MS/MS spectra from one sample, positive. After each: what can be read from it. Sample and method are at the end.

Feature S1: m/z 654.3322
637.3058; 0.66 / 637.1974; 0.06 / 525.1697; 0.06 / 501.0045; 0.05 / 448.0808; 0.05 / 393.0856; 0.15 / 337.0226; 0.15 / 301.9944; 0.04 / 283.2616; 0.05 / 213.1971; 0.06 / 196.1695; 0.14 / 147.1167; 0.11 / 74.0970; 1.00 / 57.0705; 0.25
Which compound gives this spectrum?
Small ions: 74.0970 C4H12N+, 57.0705 C4H9+. Eluted at 11.0 min.

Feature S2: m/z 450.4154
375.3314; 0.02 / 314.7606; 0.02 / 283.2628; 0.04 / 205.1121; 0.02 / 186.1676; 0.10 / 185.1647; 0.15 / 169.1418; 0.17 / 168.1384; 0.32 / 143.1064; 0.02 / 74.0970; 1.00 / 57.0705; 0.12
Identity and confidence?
Small ions: 168.1384 C10H18NO+, 74.0970 C4H12N+. Eluted at 11.0 min.

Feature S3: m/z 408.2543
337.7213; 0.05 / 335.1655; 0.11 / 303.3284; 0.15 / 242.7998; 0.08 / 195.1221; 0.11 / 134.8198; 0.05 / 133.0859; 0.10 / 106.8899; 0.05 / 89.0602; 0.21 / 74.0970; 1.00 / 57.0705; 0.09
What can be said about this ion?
Small ions: 133.0859 C6H13O3+, 89.0602 C4H9O2+, 74.0970 C4H12N+, 57.0705 C4H9+. Often a marker: 89.0602 (polyethylene glycol unit); isomers are possible. Candidate ion formulas, none certain: C26H34NO3+ (score 0.25, explains 59%). Eluted at 11.0 min.

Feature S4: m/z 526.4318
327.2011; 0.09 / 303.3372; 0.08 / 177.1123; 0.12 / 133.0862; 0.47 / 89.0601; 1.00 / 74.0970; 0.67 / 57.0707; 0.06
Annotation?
Best ion formula, uncertain: C27H60NO8+. Confidence 0.62. Eluted at 11.1 min.
Annotated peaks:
- 57.0707 C4H9+

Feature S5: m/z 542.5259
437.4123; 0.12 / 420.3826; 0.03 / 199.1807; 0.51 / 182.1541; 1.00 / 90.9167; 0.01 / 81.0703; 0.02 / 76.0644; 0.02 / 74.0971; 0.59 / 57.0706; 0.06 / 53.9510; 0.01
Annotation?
Small ions: 74.0971 C4H12N+. Candidate ion formulas, none certain: C32H68N3O3+ (score 0.33, explains 70%). Eluted at 11.1 min.

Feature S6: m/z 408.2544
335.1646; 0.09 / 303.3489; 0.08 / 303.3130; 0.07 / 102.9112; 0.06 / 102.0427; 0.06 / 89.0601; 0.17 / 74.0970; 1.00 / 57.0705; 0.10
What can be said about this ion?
Small ions: 89.0601 C4H9O2+, 74.0970 C4H12N+, 57.0705 C4H9+. Often a marker: 89.0601 (polyethylene glycol unit); isomers are possible. Candidate ion formulas, none certain: C26H34NO3+ (score 0.31, explains 66%). Eluted at 11.1 min.

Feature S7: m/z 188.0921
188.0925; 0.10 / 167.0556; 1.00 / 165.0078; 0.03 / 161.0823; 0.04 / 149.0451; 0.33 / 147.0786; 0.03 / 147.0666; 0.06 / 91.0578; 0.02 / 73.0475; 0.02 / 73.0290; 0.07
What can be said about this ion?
Reads as siloxane background ion. Confidence 0.95. Eluted at 11.2 min.

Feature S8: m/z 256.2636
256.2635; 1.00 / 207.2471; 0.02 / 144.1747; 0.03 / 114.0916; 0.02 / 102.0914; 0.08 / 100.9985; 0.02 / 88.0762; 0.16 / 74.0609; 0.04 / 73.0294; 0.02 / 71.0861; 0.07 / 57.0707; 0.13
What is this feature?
[M+H]+ of C16H33NO; probably Palmitamide, CCCCCCCCCCCCCCCC(N)=O or a near isomer. Confidence 0.83. Eluted at 11.3 min.
Annotated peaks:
- 57.0707 C4H9+
- 71.0861 C5H11+
- 74.0609 C3H8NO+
- 88.0762 C4H10NO+
- 102.0914 C5H12NO+
- 114.0916 C6H12NO+
- 144.1747 C9H22N+
- 256.2635 C16H34NO+ (precursor)
Possible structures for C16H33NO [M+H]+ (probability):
- 83% Palmitamide, CCCCCCCCCCCCCCCC(N)=O
- 17% other

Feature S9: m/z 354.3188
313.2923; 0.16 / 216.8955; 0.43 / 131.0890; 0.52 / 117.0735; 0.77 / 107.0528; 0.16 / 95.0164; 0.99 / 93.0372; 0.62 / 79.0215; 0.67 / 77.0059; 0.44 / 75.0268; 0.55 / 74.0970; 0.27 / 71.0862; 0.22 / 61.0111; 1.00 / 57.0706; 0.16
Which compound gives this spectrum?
Small ions: 74.0970 C4H12N+, 71.0862 C5H11+. Eluted at 11.3 min.

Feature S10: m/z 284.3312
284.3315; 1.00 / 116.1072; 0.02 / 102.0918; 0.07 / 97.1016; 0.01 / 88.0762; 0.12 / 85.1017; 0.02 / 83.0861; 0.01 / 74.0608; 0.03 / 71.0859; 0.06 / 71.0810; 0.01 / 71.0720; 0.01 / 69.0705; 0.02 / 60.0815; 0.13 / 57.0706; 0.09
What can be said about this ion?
Best ion formula, uncertain: C19H42N+. Confidence 0.51. Eluted at 11.3 min.
Annotated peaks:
- 57.0706 C4H9+
- 60.0815 C3H10N+
- 69.0705 C5H9+
- 71.0859 C5H11+
- 83.0861 C6H11+
- 85.1017 C6H13+
- 97.1016 C7H13+
- 284.3315 C19H42N+ (precursor)

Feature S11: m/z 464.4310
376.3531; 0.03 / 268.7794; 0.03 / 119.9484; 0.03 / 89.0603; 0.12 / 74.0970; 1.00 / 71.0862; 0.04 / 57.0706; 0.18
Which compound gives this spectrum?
Small ions: 89.0603 C4H9O2+, 74.0970 C4H12N+. Eluted at 11.4 min.

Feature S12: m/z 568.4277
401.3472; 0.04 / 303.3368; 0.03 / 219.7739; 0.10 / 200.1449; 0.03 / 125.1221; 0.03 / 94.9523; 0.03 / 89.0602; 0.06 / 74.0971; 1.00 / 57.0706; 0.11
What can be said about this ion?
Small ions: 89.0602 C4H9O2+, 74.0971 C4H12N+. Eluted at 11.4 min.

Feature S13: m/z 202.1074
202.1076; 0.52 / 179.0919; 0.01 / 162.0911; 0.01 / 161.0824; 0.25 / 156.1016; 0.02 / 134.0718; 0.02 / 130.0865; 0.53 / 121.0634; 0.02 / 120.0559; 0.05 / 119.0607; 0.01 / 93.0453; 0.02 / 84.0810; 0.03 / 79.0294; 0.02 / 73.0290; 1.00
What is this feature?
Ion formula C9H16NO4+; adduct and structure open. This scan alone may not settle the call. Confidence 0.97. Eluted at 11.5 min.
Annotated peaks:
- 73.0290 C3H5O2+
- 130.0865 C6H12NO2+ (C3H4O2 lost)
- 202.1076 C9H16NO4+ (precursor)

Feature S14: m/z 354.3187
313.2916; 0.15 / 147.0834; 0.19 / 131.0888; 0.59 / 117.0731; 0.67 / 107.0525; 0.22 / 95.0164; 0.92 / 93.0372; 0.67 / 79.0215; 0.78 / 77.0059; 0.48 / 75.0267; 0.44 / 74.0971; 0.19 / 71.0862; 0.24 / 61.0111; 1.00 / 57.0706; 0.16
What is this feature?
Small ions: 74.0971 C4H12N+, 71.0862 C5H11+. Eluted at 11.5 min.

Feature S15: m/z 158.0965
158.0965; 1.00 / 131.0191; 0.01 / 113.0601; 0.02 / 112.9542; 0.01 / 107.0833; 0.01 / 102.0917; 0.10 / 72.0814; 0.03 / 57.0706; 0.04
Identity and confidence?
Best ion formula, uncertain: C11H12N+. May be an in-source fragment. Eluted at 11.6 min.

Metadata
Source given for the study: environmental samples
Mass spectrometer: Q Exactive HF
Preparation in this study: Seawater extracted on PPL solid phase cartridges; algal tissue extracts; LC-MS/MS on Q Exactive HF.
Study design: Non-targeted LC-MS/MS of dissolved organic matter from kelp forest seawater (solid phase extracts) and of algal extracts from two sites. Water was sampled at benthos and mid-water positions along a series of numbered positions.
Sample: water position: Benthos; extract: PPL solid phase extraction; material: seawater dissolved organic matter; setting: kelp forest site 1
Study: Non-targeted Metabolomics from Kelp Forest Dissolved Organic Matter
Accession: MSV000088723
